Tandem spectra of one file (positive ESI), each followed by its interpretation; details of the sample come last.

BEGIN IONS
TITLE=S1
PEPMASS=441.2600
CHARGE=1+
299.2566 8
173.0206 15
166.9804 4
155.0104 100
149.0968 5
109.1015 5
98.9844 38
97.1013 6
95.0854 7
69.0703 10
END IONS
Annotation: A weak lead: LPG O-14:1, C20H41O8P, [M+H]+. Elutes at 355 s.
Peak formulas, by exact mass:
69.0703 = C5H9+
95.0854 = C7H11+
97.1013 = C7H13+
98.9844 = H4O4P+
109.1015 = C8H13+
149.0968 = C10H13O+
155.0104 = C3H8O5P+
173.0206 = C3H10O6P+

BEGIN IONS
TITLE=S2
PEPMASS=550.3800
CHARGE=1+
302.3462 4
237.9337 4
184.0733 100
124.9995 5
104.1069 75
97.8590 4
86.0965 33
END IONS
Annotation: Low-mass fragments fit 104.1069 C5H14NO+, 86.0965 C5H12N+. No formula scored well. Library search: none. Elutes at 412 s.

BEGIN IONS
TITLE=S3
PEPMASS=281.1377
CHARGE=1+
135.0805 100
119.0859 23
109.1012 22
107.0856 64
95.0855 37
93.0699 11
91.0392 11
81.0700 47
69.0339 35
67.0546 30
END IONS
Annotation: The ion is C15H21O5+. A better scan would help confirm this. Elutes at 328 s.
Ranked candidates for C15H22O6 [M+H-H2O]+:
Cc1ccc(C2OC(CO)C(O)C(C(O)CO)O2)cc1C, p=0.15
Cc1ccc(C2OCC(O)C(C(O)C(O)CO)O2)cc1C, p=0.06
none of these, p=0.79
Peak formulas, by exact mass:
67.0546 = C5H7+
69.0339 = C4H5O+
81.0700 = C6H9+
91.0392 = C3H7O3+
93.0699 = C7H9+
95.0855 = C7H11+
107.0856 = C8H11+
109.1012 = C8H13+
119.0859 = C9H11+
135.0805 = C9H11O+

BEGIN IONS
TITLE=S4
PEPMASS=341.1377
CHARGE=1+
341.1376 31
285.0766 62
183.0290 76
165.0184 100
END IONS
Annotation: [M+H]+ of C20H20O5; best candidate, uncertain: 8-Prenylnaringenin, CC(C)=CCc1c(O)cc(O)c2c1OC(c1ccc(O)cc1)CC2=O. Class: Flavonoids. Elutes at 312 s.
Ranked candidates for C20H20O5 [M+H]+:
8-Prenylnaringenin, CC(C)=CCc1c(O)cc(O)c2c1OC(c1ccc(O)cc1)CC2=O, p=0.51
6-Prenylnaringenin, CC(C)=CCc1c(O)cc2c(c1O)C(=O)CC(c1ccc(O)cc1)O2, p=0.21
none of these, p=0.28
Peak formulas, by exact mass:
165.0184 = C8H5O4+
183.0290 = C8H7O5+
285.0766 = C16H13O5+ (C4H8 lost)
341.1376 = C20H21O5+ precursor

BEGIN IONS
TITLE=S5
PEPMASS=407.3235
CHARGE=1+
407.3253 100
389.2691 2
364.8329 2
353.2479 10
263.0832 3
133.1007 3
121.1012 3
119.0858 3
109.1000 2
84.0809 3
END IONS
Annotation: Low-mass fragments fit 133.1007 C10H13+, 121.1012 C9H13+, 119.0858 C9H11+, 84.0809 C5H10N+. No formula scored well. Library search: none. Elutes at 289 s.

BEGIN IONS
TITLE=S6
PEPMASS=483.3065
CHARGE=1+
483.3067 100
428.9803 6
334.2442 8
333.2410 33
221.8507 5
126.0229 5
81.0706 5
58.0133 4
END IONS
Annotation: Best ion formula, uncertain: C28H44NaO5+. A better scan would help confirm this. Elutes at 327 s.
Peak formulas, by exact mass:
81.0706 = C6H9+
333.2410 = C19H34NaO3+
483.3067 = C28H44NaO5+ precursor

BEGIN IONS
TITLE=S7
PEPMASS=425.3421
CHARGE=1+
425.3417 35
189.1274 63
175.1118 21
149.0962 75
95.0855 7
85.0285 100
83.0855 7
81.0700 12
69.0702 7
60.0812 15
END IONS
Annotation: [M+H]+ of C29H44O2; a weak lead is alpha-Tocotrienol, CC(C)=CCCC(C)=CCCC(C)=CCCC1(C)CCc2c(C)c(O)c(C)c(C)c2O1 or something close to it. Class: Prenol lipids. Elutes at 374 s.
Ranked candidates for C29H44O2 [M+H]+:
alpha-Tocotrienol, CC(C)=CCCC(C)=CCCC(C)=CCCC1(C)CCc2c(C)c(O)c(C)c(C)c2O1, p=0.42
CC(=CCCC(C)=CCCC(C)=CCCC1(C)CCc2c(C)cc(C)c(C)c2O1)CO (in silico), p=0.10
none of these, p=0.48
Peak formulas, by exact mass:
69.0702 = C5H9+
81.0700 = C6H9+
83.0855 = C6H11+
85.0285 = C4H5O2+
95.0855 = C7H11+
149.0962 = C10H13O+
175.1118 = C12H15O+
189.1274 = C13H17O+
425.3417 = C29H45O2+ precursor

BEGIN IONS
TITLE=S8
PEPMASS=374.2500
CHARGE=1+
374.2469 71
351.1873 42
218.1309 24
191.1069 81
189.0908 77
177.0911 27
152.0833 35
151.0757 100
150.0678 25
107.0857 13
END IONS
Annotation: Low-mass fragments fit 151.0757 C9H11O2+, 107.0857 C8H11+. No formula scored well. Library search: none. Elutes at 384 s.

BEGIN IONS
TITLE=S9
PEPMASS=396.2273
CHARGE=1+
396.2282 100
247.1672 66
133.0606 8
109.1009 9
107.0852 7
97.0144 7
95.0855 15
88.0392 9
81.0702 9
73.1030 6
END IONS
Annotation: Tentative formulas, best first: C23H30N3O3+ (score 0.74, explains 84%). If right, neutral C23H29N3O3, [M+H]+. If C23H30N3O3+: peaks explained: 133.0606 C4H9N2O3+, 109.1009 C8H13+, 107.0852 C8H11+, 95.0855 C7H11+, 88.0392 C3H6NO2+, 81.0702 C6H9+. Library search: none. Elutes at 384 s.

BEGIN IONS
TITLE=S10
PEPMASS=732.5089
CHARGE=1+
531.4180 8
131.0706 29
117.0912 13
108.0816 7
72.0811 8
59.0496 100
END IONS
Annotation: Low-mass fragments fit 131.0706 C6H11O3+, 117.0912 C6H13O2+, 72.0811 C4H10N+, 59.0496 C3H7O+. No formula scored well. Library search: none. Elutes at 334 s.

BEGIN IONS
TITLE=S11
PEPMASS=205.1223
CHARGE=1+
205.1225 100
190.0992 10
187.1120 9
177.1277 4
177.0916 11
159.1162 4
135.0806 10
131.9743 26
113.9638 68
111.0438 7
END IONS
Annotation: Likely inorganic or metal-containing ion. Elutes at 450 s.

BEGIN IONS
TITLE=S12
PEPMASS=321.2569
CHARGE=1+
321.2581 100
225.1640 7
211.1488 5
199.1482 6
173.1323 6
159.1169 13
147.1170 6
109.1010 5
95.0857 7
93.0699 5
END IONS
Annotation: Best ion formula, uncertain: C24H33+. Elutes at 315 s.
Ranked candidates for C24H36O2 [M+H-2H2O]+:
CC12CCC(O)CC1=CC(O)C1C2CCC2(C)C(C3=CCCC3)CCC12, p=0.26
CC12CCC(C3=CCCC3)CC1=CC(O)C1C2CCC2(C)C(O)CCC12, p=0.08
none of these, p=0.66
Peak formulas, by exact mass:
93.0699 = C7H9+
95.0857 = C7H11+
109.1010 = C8H13+
147.1170 = C11H15+
159.1169 = C12H15+
173.1323 = C13H17+
199.1482 = C15H19+
211.1488 = C16H19+
225.1640 = C17H21+ (C7H12 lost)
321.2581 = C24H33+ precursor

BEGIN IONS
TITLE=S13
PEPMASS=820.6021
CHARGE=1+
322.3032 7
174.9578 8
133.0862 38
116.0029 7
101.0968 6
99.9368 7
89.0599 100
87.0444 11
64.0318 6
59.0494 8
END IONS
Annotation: Best ion formula, uncertain: C40H86NO15+. Elutes at 405 s.
Ranked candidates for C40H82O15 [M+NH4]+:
CCCCCCCCCCCCOCCOCCOCCOCCOCCOCCOCCOCCOCCOCCOCCOCCOCCOCCO, p=0.36
none of these, p=0.64
Peak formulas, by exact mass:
59.0494 = C3H7O+
87.0444 = C4H7O2+
89.0599 = C4H9O2+
101.0968 = C6H13O+
133.0862 = C6H13O3+

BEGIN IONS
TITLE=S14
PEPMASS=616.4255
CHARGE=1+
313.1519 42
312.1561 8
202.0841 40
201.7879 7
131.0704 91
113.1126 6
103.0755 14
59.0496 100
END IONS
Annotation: Best ion formula, uncertain: C29H62NO12+. A better scan would help confirm this. Elutes at 296 s.
Peak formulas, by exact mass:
59.0496 = C3H7O+
103.0755 = C5H11O2+
131.0704 = C6H11O3+
313.1519 = C15H23NO6+•

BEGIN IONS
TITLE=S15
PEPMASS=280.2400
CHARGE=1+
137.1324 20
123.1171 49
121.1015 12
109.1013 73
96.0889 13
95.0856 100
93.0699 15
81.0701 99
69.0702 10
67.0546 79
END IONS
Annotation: Low-mass fragments fit 137.1324 C10H17+, 123.1171 C9H15+, 121.1015 C9H13+, 109.1013 C8H13+, 95.0856 C7H11+, 93.0699 C7H9+, 81.0701 C6H9+, 69.0702 C5H9+, 67.0546 C5H7+. No formula scored well. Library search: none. Elutes at 441 s.

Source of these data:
Species: Mus musculus
Acquired on: Q Exactive
Run details: extract: methanol-water (1:1); method: reverse phase C18, positive ESI, Q Exactive; material: esophagus
Project: ABX 3D Mouse Plates 1-16
Keywords: 3DMouse
